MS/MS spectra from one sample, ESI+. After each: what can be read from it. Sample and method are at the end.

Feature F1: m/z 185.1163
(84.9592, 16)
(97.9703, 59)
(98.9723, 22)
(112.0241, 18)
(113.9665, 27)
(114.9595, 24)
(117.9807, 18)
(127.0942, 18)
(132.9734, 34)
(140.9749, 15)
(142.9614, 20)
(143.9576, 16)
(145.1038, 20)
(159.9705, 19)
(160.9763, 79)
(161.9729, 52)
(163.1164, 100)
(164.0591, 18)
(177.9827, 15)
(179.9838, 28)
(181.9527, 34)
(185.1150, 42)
Tentative composition C10H17O3+. The call may need more than this one scan. Some main peaks are unassigned, so the spectrum may be mixed. RT 247 s.

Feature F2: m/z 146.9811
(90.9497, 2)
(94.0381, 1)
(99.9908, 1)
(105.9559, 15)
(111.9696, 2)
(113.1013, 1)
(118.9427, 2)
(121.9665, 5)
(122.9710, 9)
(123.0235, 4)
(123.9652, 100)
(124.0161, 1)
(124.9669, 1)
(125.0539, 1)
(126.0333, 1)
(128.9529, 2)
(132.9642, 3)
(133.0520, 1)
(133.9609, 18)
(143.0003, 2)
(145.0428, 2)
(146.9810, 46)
Likely inorganic or metal-containing ion. RT 249 s.

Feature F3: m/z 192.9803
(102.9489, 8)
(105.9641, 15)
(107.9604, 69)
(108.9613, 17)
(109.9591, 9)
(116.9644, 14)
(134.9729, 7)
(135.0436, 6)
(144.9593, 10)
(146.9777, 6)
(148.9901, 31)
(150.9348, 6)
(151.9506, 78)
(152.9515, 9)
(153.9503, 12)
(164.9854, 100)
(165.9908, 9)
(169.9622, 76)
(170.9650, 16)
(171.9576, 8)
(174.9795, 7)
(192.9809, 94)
Likely inorganic or metal-containing ion. RT 257 s.

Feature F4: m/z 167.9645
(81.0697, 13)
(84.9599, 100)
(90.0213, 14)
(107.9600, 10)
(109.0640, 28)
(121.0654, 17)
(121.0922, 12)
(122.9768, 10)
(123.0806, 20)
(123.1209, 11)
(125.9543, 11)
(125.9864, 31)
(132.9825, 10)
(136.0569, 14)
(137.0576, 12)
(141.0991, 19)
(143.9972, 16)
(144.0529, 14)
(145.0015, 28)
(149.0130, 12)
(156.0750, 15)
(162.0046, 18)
Neutral losses: C2H2O to 125.9543. RT 257 s.

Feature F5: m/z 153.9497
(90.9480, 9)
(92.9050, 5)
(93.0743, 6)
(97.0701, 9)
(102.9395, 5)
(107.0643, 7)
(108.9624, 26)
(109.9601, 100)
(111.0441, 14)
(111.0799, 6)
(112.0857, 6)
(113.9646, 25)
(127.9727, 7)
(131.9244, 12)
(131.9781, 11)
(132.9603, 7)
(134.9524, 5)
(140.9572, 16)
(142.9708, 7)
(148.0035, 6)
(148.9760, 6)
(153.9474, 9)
Likely inorganic or metal-containing ion. RT 248 s.

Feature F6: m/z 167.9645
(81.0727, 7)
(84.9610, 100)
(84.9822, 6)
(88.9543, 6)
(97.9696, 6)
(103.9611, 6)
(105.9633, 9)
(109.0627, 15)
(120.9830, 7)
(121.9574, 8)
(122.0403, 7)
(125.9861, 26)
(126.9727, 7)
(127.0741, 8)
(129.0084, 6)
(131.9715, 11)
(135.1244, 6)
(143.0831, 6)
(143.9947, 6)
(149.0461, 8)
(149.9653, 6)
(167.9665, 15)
Likely inorganic or metal-containing ion. A better scan would help confirm this. RT 252 s.

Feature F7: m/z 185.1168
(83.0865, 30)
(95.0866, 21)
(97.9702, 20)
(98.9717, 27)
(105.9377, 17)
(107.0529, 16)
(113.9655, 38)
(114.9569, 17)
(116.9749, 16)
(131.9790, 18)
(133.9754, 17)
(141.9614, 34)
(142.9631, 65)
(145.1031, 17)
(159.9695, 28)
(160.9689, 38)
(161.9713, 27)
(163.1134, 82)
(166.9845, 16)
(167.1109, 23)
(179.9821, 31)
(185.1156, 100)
Not annotated. RT 254 s.

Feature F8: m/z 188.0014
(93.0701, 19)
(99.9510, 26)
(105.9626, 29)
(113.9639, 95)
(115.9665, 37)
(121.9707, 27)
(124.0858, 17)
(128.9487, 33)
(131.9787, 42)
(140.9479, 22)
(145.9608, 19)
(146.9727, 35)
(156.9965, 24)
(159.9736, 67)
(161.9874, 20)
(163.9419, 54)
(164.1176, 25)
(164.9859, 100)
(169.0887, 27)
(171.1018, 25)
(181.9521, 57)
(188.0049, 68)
Not annotated. RT 246 s.

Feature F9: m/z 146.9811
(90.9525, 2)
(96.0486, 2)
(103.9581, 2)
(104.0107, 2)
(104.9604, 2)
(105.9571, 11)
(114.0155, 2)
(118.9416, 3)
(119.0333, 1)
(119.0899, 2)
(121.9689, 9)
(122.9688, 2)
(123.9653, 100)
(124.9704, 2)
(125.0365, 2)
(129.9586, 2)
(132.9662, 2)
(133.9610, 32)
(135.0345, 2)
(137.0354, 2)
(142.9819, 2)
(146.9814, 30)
Likely inorganic or metal-containing ion. RT 252 s.

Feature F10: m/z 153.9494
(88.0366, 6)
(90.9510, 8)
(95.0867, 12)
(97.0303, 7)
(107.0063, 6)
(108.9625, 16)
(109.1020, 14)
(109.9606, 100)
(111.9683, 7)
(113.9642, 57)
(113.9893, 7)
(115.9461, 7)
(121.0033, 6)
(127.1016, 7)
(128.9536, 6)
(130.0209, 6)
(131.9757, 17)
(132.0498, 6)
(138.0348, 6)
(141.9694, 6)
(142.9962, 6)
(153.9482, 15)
Neutral losses: CO2 to 109.9606. RT 253 s.

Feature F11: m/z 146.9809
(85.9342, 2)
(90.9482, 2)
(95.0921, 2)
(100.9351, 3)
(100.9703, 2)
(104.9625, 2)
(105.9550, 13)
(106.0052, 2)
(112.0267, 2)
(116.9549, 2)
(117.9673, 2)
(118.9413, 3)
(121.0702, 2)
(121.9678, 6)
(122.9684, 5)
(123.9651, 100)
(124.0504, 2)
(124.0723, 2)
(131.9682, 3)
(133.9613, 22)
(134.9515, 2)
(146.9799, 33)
Likely inorganic or metal-containing ion. RT 247 s.

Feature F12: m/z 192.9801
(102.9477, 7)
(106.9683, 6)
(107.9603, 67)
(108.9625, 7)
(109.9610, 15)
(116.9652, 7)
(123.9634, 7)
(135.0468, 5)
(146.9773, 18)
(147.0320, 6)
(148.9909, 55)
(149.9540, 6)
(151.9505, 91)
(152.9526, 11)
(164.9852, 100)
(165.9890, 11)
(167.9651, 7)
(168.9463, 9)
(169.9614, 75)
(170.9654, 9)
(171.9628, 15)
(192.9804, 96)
Likely inorganic or metal-containing ion. RT 258 s.

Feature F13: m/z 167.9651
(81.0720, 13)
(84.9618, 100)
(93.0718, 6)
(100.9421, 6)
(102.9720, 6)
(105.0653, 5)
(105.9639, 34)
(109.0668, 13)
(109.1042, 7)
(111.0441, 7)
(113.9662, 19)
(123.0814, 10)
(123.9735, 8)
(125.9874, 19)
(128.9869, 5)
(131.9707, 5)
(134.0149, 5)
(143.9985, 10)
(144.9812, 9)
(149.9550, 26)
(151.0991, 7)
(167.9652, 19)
Likely inorganic or metal-containing ion. A better scan would help confirm this. RT 248 s.

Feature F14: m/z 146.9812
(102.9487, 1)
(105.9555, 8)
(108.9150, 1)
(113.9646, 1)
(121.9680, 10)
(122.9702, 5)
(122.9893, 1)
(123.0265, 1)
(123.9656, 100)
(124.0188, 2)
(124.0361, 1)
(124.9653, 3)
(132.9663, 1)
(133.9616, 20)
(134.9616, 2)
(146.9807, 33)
Likely inorganic or metal-containing ion. RT 256 s.

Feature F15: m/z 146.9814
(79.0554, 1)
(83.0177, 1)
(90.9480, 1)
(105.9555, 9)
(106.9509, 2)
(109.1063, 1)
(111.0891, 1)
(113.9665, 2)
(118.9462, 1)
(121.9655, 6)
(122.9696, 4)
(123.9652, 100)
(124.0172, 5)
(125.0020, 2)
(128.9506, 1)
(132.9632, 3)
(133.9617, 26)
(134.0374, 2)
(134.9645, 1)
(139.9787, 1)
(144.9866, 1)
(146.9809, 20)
Likely inorganic or metal-containing ion. RT 255 s.

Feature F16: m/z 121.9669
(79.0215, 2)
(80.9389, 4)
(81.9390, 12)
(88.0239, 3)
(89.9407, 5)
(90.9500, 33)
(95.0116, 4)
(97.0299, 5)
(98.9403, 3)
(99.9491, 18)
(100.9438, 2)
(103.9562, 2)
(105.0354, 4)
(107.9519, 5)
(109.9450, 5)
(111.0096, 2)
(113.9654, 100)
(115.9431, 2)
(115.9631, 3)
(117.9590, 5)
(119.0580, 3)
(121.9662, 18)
Likely inorganic or metal-containing ion. RT 247 s.

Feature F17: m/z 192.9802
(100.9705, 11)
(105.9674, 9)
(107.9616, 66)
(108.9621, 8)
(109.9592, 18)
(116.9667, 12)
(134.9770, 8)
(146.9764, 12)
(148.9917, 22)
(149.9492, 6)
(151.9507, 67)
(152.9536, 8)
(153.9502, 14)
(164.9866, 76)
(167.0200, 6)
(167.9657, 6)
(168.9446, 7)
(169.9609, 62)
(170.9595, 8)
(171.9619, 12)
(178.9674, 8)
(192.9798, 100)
Likely inorganic or metal-containing ion. RT 248 s.

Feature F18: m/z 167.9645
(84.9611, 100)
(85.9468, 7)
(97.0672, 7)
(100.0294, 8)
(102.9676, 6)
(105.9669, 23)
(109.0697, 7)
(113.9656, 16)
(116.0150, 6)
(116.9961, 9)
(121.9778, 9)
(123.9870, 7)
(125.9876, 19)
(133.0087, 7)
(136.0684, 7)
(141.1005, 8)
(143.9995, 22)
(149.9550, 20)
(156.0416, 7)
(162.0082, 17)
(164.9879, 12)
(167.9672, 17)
Likely inorganic or metal-containing ion. A better scan would help confirm this. RT 249 s.

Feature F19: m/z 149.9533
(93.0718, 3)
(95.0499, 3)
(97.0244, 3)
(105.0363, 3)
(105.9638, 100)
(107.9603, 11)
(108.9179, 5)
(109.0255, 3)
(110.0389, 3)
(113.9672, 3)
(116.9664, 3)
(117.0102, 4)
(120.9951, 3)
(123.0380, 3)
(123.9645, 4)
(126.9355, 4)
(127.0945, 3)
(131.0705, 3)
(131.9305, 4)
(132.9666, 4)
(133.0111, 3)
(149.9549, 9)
Likely inorganic or metal-containing ion. A better scan would help confirm this. RT 249 s.

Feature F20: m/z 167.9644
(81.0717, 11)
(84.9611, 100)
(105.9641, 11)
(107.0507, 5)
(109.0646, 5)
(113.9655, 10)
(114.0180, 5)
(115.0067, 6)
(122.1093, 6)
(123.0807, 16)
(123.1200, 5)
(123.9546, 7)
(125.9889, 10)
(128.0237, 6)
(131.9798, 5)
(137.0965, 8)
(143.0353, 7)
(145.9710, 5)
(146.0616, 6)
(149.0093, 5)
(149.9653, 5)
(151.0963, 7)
Likely inorganic or metal-containing ion. A better scan would help confirm this. RT 251 s.

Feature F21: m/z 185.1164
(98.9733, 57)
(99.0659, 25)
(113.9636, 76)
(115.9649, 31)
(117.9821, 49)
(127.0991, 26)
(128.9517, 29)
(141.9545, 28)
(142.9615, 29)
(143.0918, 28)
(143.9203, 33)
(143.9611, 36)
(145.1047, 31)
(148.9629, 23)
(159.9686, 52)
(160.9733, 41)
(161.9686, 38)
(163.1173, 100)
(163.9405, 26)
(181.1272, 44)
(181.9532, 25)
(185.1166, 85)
No annotation. RT 256 s.

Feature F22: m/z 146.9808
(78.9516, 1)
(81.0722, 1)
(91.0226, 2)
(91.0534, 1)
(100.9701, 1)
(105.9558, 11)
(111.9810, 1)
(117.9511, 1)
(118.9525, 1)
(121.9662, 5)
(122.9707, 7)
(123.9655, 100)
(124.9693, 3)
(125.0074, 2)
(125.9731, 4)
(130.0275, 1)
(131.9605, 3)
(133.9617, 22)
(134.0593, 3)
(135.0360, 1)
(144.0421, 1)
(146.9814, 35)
Likely inorganic or metal-containing ion. RT 251 s.

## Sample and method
Acquired on: maXis 4G
Run type: blank
Project: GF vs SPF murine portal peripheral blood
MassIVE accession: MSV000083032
